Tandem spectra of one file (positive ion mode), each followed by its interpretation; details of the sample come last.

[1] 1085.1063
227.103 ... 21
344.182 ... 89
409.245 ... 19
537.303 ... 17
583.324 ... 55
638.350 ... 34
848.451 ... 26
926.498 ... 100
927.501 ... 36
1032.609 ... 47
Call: No formula scored well. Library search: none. RT = 12.3 min

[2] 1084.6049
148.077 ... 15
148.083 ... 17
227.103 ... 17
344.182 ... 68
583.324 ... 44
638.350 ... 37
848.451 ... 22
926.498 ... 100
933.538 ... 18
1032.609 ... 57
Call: No formula scored well. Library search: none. RT = 12.3 min

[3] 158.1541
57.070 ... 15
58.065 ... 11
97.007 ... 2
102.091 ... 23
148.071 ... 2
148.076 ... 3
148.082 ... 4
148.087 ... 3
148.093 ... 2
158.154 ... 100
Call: Mass differences fit C4H8 to 102.091. Peaks explained: 102.091 C5H12NO+, 58.065 C3H8N+, 57.070 C4H9+. Likely formula C9H19NO ([M+H]+, ion C9H20NO+). Estimated probability 0.79. RT = 12.3 min

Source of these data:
Organism: Escherichia coli
Acquired on: Orbitrap Fusion Lumos
Preparation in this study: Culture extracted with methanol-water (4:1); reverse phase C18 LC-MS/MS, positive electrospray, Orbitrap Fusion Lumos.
Sample metadata: treatment: untreated; strain: BL21(DE3); bile acid set: unconjugated (CD); method: C18 reverse phase, positive ESI, Orbitrap Fusion Lumos; material: bacterial culture; extract: methanol-water (4:1); genotype: expressing Bifidobacterium bile salt hydrolase
Title: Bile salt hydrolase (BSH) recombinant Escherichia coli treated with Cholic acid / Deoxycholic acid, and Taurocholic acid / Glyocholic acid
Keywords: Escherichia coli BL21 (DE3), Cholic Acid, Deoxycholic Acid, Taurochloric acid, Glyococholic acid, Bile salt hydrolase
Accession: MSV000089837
